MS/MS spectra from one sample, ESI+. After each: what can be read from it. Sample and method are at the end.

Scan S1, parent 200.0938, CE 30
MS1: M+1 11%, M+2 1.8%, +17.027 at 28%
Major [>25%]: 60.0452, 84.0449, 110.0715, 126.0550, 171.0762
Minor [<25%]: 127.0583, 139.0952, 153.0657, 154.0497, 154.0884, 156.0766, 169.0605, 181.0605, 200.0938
Precursor loses CH2O2 to 154.0884. Fragments with one fitting formula: 110.0715 C5H8N3+, 84.0449 C4H6NO+, 60.0452 C2H6NO+. Possible markers: 110.0715 (histidine immonium), 84.0449 (glutamate or glutamine fragment). Eluted at 6.3 min.

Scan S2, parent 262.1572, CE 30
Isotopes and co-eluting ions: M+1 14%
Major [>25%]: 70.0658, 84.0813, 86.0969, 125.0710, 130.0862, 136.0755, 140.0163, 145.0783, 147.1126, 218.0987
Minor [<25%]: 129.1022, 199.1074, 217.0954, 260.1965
Fragments with one fitting formula: 147.1126 C6H15N2O2+, 86.0969 C5H12N+, 84.0813 C5H10N+, 70.0658 C4H8N+. Possible markers: 86.0969 (leucine or isoleucine immonium), 84.0813 (lysine or pipecolate immonium), 70.0658 (proline immonium). Eluted at 6.3 min.

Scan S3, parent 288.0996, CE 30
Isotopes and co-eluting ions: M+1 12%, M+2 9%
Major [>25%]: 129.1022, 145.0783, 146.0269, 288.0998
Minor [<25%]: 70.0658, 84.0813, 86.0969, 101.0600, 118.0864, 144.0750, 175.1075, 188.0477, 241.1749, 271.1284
Fragments with one fitting formula: 118.0864 C5H12NO2+, 101.0600 C5H9O2+, 86.0969 C5H12N+, 84.0813 C5H10N+, 70.0658 C4H8N+. Possible markers: 86.0969 (leucine or isoleucine immonium), 84.0813 (lysine or pipecolate immonium), 70.0658 (proline immonium). Eluted at 6.2 min.

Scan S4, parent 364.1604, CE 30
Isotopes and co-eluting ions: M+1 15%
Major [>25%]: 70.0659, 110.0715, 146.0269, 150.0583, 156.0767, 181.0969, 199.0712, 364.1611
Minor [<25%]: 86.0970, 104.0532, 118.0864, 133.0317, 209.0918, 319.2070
Fragments with one fitting formula: 156.0767 C6H10N3O2+, 118.0864 C5H12NO2+, 86.0970 C5H12N+, 70.0659 C4H8N+. Possible markers: 86.0970 (leucine or isoleucine immonium), 70.0659 (proline immonium). Eluted at 6.2 min.

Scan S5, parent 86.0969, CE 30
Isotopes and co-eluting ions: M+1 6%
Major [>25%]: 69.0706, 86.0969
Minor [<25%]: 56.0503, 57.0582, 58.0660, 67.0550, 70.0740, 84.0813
Ion C5H12N+, likely [M+H]+ of C5H11N; structure open. Estimated probability 0.82. Eluted at 6.2 min.
Peak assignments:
86.0969: precursor
69.0706: C5H9+
58.0660: C3H8N+
56.0503: C3H6N+

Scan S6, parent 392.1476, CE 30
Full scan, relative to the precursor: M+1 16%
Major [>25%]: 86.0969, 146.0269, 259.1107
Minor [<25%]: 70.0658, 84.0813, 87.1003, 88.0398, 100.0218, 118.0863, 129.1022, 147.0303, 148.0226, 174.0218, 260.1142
Ion formula probably C15H26N3O7S+. Estimated probability 0.51. Eluted at 6.2 min.
Peak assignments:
259.1107: C11H19N2O3S+
146.0269: C5H8NO2S+
86.0969: C5H12N+

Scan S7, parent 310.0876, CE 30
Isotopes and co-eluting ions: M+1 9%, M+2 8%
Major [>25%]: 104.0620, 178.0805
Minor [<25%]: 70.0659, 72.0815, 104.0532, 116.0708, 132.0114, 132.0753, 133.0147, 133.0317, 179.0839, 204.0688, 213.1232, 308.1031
Fragments with one fitting formula: 116.0708 C5H10NO2+, 72.0815 C4H10N+, 70.0659 C4H8N+. Eluted at 6.2 min.

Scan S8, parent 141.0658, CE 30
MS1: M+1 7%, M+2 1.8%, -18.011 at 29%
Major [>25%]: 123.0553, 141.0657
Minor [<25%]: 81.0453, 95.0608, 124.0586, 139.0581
Tentatively imidazole propionate, O=C(O)CCc1c[nH]cn1 (C6H8N2O2, [M+H]+). Estimated probability 0.53. Eluted at 6.3 min.
Chance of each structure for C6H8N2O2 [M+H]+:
imidazole propionate, O=C(O)CCc1c[nH]cn1 0.53
2-(1,2-dihydropyrazin-2-yl)acetic acid, O=C(O)CC1C=NC=CN1 0.05
other 0.42
Peak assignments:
141.0657: precursor
123.0553: C6H7N2O+
95.0608: C5H7N2+
81.0453: C4H5N2+

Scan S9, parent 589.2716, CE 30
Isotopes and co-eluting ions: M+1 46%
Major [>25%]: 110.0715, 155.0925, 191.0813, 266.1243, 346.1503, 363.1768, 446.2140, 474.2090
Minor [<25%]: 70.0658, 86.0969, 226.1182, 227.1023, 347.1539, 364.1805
Ion C26H37N8O8+, likely [M+H]+ of C26H36N8O8; structure open. Estimated probability 0.83. Eluted at 6.3 min.
Chance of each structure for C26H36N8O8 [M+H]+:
NC(=O)CCC(NC(=O)C(Cc1cnc[nH]1)NC(=O)C1CCCN1C(=O)C1CCC(=O)N1)C(=O)N1CCCC1C(=O)O (in silico) 0.14
other 0.86
Peak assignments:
474.2090: C21H28N7O6+
446.2140: C20H28N7O5+
227.1023: C10H15N2O4+
226.1182: C10H16N3O3+
191.0813: C10H11N2O2+
155.0925: C6H11N4O+
110.0715: C5H8N3+
86.0969: C5H12N+
70.0658: C4H8N+

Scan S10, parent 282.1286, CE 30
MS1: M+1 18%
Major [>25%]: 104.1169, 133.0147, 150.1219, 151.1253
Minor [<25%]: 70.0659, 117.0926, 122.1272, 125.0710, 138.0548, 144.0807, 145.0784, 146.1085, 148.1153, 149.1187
Fragments with one fitting formula: 144.0807 C10H10N+, 70.0659 C4H8N+. Eluted at 6.2 min.

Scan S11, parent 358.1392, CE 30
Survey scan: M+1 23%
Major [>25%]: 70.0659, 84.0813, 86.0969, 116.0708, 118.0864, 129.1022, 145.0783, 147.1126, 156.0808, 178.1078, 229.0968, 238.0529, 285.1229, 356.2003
Precursor loses C5H7NO3 to 229.0968. Tentative formulas, best first: C18H20N3O5+, score 0.80. Top candidate: [M+H]+ of C18H19N3O5. If C18H20N3O5+: main product ions: 285.1229 C16H17N2O3+, 229.0968 C13H13N2O2+, 156.0808 C11H10N+, 129.1022 C6H13N2O+, 118.0864 C5H12NO2+, 116.0708 C5H10NO2+, 86.0969 C5H12N+, 84.0813 C5H10N+, 70.0659 C4H8N+. Eluted at 6.3 min.

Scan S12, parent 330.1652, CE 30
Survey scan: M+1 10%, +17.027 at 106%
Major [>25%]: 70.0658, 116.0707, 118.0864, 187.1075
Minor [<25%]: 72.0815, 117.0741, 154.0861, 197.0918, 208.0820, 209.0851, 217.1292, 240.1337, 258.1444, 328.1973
[M+H]+ of C14H23N3O6; a weak lead is Asp-Val-Pro, CC(C)C(NC(=O)C(N)CC(=O)O)C(=O)N1CCCC1C(=O)O or something close to it. Estimated probability 0.51. Eluted at 6.2 min.
Chance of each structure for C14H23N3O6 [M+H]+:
Asp-Val-Pro, CC(C)C(NC(=O)C(N)CC(=O)O)C(=O)N1CCCC1C(=O)O 0.36
other 0.64
Peak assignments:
258.1444: C11H20N3O4+
240.1337: C11H18N3O3+
208.0820: C7H14NO6+
197.0918: C9H13N2O3+
187.1075: C8H15N2O3+
154.0861: C8H12NO2+
118.0864: C5H12NO2+
116.0707: C5H10NO2+
72.0815: C4H10N+
70.0658: C4H8N+

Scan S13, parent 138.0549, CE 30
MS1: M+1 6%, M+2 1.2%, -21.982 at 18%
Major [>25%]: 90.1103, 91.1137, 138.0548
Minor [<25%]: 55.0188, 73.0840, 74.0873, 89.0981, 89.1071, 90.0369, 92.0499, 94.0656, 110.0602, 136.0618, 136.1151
Ion formula probably C7H8NO2+. Eluted at 6.2 min.

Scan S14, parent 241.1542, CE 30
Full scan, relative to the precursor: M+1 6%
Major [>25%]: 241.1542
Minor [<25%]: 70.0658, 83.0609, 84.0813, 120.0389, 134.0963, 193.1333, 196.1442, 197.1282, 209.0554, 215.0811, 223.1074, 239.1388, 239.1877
Ion formula probably C12H21N2O3+. The call may need more than this one scan. Estimated probability 0.83. Eluted at 6.3 min.
Peak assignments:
241.1542: precursor
197.1282: C10H17N2O2+
193.1333: C11H17N2O+
134.0963: C9H12N+
84.0813: C5H10N+
83.0609: C4H7N2+
70.0658: C4H8N+

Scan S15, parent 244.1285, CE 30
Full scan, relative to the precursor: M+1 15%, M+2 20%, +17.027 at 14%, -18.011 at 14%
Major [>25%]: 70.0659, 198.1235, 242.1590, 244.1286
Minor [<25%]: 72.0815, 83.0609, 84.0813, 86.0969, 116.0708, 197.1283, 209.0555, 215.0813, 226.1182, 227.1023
Ion C10H18N3O4+, likely [M+H]+ of C10H17N3O4; structure open. Estimated probability 0.83. Eluted at 6.2 min.
Peak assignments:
244.1286: precursor
227.1023: C10H15N2O4+
226.1182: C10H16N3O3+
198.1235: C9H16N3O2+
116.0708: C5H10NO2+
86.0969: C5H12N+
84.0813: C5H10N+
83.0609: C4H7N2+
72.0815: C4H10N+
70.0659: C4H8N+

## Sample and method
Organism: Mus musculus gut microbiota
Mass spectrometer: Thermo Q Exactive Orbitrap
Study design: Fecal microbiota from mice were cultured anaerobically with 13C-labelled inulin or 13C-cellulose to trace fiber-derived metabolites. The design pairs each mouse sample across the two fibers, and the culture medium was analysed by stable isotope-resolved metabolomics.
This injection: treatment: 13C-inulin; material: culture medium of fecal microbiota; dose: 4 g/L; method: HILIC positive mode; time: 24 h
Data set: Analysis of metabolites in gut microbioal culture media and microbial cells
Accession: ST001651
